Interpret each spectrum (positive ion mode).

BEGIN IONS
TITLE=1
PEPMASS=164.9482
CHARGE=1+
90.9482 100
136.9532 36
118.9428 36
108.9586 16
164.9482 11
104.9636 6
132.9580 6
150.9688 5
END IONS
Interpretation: Likely inorganic or metal-containing ion. Estimated probability 0.80. Eluted at 0.8 min.

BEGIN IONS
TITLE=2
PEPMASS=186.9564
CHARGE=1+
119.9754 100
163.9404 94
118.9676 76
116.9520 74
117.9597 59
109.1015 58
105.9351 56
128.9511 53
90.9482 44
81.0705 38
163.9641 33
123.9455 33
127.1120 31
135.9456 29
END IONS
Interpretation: Likely inorganic or metal-containing ion. Estimated probability 0.80. Eluted at 0.9 min.

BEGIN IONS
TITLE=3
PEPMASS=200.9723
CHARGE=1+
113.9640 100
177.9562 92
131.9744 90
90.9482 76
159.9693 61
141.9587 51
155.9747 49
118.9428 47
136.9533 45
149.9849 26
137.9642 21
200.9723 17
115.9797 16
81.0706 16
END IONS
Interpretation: Likely inorganic or metal-containing ion. Estimated probability 0.80. Eluted at 1.0 min.

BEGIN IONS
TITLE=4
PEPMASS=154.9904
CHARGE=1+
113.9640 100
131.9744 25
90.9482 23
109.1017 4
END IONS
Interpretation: Likely iron adduct ion: FeC4H7N2O+. Estimated probability 0.92. Eluted at 1.0 min.

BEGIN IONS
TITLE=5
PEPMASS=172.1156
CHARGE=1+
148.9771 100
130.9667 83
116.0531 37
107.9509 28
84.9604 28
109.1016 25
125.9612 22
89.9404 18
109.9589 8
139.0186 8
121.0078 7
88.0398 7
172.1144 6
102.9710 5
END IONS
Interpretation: Tentative composition C9H18NS+. This ion alone may not settle the call. Some main peaks are unassigned, so the spectrum may be mixed. Eluted at 1.3 min.

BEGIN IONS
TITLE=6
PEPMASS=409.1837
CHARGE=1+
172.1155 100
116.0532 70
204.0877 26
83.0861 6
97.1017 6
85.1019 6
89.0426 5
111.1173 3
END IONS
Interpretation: Small ions: 97.1017 C7H13+, 85.1019 C6H13+, 83.0861 C6H11+. Eluted at 1.4 min.

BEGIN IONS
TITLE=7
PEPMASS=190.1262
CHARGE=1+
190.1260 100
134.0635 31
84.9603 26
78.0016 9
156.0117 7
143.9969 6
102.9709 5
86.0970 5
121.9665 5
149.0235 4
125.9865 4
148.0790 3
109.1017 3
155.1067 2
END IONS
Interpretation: Tentative composition C9H20NOS+. Eluted at 1.4 min.

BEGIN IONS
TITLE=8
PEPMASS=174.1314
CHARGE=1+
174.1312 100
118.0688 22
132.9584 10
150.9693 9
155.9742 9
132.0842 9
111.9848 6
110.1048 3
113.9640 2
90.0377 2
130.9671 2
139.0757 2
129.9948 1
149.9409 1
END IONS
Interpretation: Tentative composition C9H20NS+. The call may need more than this one scan. Eluted at 1.6 min.

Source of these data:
Instrument: Q Exactive
Preparation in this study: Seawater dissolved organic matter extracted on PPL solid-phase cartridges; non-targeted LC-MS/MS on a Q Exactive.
Run type: pooled QC
Study: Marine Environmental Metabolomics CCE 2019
